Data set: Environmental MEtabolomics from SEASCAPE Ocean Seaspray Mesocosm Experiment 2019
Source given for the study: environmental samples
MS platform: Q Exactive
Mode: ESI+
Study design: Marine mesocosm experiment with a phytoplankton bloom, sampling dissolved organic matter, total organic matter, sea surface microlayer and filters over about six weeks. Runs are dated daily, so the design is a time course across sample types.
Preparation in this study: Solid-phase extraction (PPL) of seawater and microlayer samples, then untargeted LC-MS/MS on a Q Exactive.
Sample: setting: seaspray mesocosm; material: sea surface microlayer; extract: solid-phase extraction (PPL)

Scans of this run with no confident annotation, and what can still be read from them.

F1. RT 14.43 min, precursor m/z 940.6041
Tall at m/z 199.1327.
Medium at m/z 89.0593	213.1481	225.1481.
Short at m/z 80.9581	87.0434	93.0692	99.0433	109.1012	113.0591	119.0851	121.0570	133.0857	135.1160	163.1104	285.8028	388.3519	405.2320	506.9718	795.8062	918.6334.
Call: By mass alone: 133.0857 C6H13O3+, 109.1012 C8H13+, 89.0593 C4H9O2+. Commonly read as 89.0593 (polyethylene glycol unit), though other structures fit.

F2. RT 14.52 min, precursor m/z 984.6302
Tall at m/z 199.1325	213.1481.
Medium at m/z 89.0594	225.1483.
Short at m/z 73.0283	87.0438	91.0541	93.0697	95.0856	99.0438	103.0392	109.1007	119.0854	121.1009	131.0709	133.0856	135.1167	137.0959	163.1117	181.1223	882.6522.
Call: By mass alone: 133.0856 C6H13O3+, 119.0854 C9H11+, 109.1007 C8H13+, 99.0438 C5H7O2+, 89.0594 C4H9O2+, 87.0438 C4H7O2+. Commonly read as 89.0594 (polyethylene glycol unit), though other structures fit.

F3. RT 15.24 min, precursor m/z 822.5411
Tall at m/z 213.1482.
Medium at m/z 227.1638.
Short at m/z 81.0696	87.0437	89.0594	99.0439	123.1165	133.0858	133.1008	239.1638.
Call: By mass alone: 133.0858 C6H13O3+, 89.0594 C4H9O2+, 81.0696 C6H9+.

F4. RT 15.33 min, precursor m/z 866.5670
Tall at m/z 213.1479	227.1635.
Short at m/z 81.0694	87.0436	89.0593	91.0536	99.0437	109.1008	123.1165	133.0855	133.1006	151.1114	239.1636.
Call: By mass alone: 133.0855 C6H13O3+, 89.0593 C4H9O2+, 81.0694 C6H9+.

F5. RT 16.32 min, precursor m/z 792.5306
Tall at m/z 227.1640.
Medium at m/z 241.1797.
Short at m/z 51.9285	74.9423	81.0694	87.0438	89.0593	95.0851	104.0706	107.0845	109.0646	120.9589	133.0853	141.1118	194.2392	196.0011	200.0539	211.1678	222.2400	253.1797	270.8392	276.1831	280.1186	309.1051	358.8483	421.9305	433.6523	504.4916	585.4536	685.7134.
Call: By mass alone: 95.0851 C7H11+, 89.0593 C4H9O2+.

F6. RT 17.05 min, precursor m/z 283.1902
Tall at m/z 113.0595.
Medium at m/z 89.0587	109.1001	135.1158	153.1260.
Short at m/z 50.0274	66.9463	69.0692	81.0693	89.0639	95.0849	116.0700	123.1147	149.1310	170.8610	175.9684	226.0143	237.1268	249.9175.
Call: Ion formula probably C16H27O4+. Confidence 0.70.
Peak formulas, by exact mass: 135.1158: C10H15+ | 113.0595: C6H9O2+ | 109.1001: C8H13+ | 95.0849: C7H11+ | 81.0693: C6H9+ | 69.0692: C5H9+

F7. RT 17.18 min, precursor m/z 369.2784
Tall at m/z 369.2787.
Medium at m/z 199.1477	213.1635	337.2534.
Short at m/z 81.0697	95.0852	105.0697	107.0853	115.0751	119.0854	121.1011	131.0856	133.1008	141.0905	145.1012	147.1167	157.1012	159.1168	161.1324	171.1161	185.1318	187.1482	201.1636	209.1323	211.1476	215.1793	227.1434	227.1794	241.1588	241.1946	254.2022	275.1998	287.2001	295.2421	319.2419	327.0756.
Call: Ion C25H37O2+, likely [M+H-2H2O]+ of C25H40O4; structure open. Confidence 0.83.
Peak formulas, by exact mass: 369.2787: precursor | 319.2419: C24H31+ (CH6O2 lost) | 295.2421: C22H31+ (C3H6O2 lost) | 287.2001: C19H27O2+ (C6H10 lost) | 275.1998: C18H27O2+ (C7H10 lost) | 254.2022: C19H26+• | 241.1946: C18H25+ | 241.1588: C17H21O+ | 227.1794: C17H23+ | 227.1434: C16H19O+ | 215.1793: C16H23+ | 213.1635: C16H21+ | 211.1476: C16H19+ | 209.1323: C16H17+ | 201.1636: C15H21+ | 199.1477: C15H19+ | 187.1482: C14H19+ | 185.1318: C14H17+ | 171.1161: C13H15+ | 161.1324: C12H17+ | 159.1168: C12H15+ | 157.1012: C12H13+ | 147.1167: C11H15+ | 145.1012: C11H13+ | 141.0905: C8H13O2+ | 133.1008: C10H13+ | 131.0856: C10H11+ | 121.1011: C9H13+ | 119.0854: C9H11+ | 115.0751: C6H11O2+ | 107.0853: C8H11+ | 105.0697: C8H9+ | 95.0852: C7H11+ | 81.0697: C6H9+

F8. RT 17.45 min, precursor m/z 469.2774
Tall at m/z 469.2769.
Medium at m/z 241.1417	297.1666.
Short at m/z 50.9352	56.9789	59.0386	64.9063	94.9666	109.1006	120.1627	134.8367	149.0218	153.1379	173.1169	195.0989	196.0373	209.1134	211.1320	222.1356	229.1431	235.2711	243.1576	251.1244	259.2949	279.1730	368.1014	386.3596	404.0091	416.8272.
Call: Ion formula probably C23H42NaO8+. Confidence 0.51.
Peak formulas, by exact mass: 469.2769: precursor | 297.1666: C14H26NaO5+ | 251.1244: C12H20NaO4+ | 243.1576: C13H23O4+ | 229.1431: C12H21O4+ | 211.1320: C12H19O3+ | 209.1134: C10H18NaO3+ | 195.0989: C9H16NaO3+ | 173.1169: C9H17O3+ | 109.1006: C8H13+
